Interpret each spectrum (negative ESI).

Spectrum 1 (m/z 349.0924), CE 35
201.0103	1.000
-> Tentative composition C17H17O8-. This scan alone may not settle the call. Some main peaks are unassigned, so the spectrum may be mixed. Observed at 57.8 min.

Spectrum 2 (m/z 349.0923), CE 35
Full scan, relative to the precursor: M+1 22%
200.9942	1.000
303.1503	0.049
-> Tentative composition C17H17O8-. This scan alone may not settle the call. Some main peaks are unassigned, so the spectrum may be mixed. Observed at 57.9 min.

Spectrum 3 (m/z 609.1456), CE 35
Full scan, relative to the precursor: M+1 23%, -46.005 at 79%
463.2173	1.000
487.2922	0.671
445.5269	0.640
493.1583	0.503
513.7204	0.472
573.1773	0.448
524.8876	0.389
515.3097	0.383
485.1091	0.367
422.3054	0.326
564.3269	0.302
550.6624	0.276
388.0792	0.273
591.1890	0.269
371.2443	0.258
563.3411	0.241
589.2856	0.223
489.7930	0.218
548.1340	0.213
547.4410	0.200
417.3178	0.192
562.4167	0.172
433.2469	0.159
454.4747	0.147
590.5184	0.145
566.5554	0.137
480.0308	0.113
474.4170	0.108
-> Tentative composition C27H29O16-. Some main peaks are unassigned, so the spectrum may be mixed. Observed at 57.9 min.

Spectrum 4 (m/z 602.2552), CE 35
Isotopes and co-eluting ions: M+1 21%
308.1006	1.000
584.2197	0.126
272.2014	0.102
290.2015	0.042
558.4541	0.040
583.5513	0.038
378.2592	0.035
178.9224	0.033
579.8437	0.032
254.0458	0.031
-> Formula candidates: C28H45NO9PS-, score 0.11. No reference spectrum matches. Observed at 58.2 min.

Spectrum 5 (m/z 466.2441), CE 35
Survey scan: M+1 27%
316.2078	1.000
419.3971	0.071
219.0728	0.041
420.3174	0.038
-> Formula candidates: C24H36NO8-, score 0.76. The first would be C24H37NO8 as [M-H]-. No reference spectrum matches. Observed at 59.0 min.

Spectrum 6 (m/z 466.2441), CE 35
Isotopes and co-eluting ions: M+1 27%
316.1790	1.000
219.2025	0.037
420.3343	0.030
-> Composition C24H36NO8-; not identified further. This scan alone may not settle the call. Observed at 59.0 min.

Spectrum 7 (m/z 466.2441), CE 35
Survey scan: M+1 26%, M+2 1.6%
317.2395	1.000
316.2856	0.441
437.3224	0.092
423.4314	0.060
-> Composition C24H36NO8-; not identified further. This scan alone may not settle the call. Some main peaks are unassigned, so the spectrum may be mixed. Observed at 59.1 min.

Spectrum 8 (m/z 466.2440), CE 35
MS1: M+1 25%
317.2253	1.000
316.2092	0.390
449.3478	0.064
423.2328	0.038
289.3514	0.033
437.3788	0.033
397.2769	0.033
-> Composition C24H36NO8-; not identified further. This scan alone may not settle the call. Some main peaks are unassigned, so the spectrum may be mixed. Observed at 59.1 min.

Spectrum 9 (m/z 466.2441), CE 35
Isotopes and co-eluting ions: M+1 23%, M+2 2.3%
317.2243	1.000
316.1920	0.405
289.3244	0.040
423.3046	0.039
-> Composition C24H36NO8-; not identified further. This scan alone may not settle the call. Some main peaks are unassigned, so the spectrum may be mixed. Observed at 59.2 min.

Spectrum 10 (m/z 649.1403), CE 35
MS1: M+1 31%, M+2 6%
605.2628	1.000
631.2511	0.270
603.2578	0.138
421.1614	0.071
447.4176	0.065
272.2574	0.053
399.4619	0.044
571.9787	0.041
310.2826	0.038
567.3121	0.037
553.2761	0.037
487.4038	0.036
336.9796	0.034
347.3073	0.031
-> Tentative composition C29H29O17-. This scan alone may not settle the call. Some main peaks are unassigned, so the spectrum may be mixed. Observed at 59.3 min.

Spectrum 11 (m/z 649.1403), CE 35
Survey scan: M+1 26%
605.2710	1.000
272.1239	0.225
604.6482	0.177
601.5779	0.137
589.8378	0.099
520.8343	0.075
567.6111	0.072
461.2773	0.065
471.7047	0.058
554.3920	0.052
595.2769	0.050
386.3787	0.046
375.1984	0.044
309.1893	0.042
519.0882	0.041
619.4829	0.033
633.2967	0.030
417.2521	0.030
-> Tentative composition C29H29O17-. This scan alone may not settle the call. Some main peaks are unassigned, so the spectrum may be mixed. Observed at 59.4 min.

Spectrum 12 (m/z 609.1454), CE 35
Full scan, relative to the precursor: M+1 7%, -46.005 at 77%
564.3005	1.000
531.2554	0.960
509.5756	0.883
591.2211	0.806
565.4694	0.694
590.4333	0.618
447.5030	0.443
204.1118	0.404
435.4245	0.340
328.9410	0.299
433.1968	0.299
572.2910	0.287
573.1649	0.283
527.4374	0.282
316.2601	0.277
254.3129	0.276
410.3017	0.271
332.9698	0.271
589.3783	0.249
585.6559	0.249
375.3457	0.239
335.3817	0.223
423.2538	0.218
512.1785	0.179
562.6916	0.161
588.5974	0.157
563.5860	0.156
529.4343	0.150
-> Tentative composition C27H29O16-. Some main peaks are unassigned, so the spectrum may be mixed. Observed at 59.6 min.

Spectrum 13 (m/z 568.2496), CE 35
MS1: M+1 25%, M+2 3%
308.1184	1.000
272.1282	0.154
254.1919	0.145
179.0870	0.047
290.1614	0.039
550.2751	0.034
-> Formula candidates: C26H38N3O11-, score 0.12. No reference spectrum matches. Observed at 60.4 min.

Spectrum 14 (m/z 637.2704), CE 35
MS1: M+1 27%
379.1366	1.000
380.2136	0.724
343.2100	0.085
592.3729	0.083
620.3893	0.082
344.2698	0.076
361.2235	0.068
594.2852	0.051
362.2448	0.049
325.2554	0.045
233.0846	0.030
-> Formula candidates: C22H46N4O15P-, score 0.19. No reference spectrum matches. Observed at 60.4 min.

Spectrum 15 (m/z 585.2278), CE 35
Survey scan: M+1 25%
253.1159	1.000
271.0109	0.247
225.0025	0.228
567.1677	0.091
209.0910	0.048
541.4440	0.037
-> Formula candidates: C21H37N4O15-, score 0.10. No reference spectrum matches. Observed at 60.9 min.

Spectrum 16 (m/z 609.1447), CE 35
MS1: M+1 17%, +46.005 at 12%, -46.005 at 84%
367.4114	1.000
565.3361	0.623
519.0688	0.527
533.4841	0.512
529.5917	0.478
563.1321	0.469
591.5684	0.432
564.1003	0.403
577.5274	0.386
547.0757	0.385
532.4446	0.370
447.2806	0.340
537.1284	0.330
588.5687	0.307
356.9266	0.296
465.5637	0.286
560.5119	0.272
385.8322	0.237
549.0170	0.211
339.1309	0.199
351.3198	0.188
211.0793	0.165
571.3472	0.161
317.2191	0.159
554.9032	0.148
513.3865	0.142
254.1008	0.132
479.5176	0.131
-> Tentative composition C27H29O16-. Some main peaks are unassigned, so the spectrum may be mixed. Observed at 61.2 min.

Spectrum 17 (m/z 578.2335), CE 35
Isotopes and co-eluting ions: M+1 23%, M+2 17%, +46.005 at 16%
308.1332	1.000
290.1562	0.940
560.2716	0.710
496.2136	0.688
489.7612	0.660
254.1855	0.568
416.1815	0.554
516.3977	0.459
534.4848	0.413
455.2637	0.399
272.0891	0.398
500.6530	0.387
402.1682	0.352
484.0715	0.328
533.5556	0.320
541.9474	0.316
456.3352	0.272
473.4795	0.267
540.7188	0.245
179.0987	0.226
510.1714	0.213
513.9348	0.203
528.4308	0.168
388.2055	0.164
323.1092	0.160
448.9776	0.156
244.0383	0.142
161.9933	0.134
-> Precursor loses C5H8 to 510.1714, C6H10O5 to 416.1815. No formula scored well. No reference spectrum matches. Observed at 61.3 min.

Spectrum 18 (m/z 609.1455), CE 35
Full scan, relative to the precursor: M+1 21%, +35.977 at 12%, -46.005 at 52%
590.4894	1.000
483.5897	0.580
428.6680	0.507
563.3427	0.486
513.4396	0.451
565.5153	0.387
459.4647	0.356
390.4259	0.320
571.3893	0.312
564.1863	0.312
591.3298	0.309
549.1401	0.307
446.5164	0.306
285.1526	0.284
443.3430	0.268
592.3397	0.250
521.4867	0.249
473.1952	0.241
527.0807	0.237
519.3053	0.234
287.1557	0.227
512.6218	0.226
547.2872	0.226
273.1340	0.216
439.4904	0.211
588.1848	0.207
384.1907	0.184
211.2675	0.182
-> Tentative composition C27H29O16-. Some main peaks are unassigned, so the spectrum may be mixed. Observed at 61.3 min.

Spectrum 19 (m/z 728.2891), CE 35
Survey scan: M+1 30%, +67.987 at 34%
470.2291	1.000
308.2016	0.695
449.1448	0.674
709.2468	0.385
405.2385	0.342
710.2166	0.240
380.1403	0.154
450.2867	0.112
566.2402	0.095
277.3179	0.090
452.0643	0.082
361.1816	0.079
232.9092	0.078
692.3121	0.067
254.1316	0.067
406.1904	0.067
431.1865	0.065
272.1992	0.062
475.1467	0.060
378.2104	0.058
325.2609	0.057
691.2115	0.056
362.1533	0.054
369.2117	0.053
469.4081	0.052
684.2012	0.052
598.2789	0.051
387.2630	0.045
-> No formula scored well. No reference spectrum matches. Observed at 61.4 min.

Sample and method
Listed for the study as a whole: Petroselinum crispum, blank sample
MS platform: LTQ-FT (Thermo Fisher Scientific)
Sample metadata: treatment: cultivation shelf grown, 34S labeled; organism: Petroselinum crispum; tissue: root
Data set: LC-MS analysis of parsley
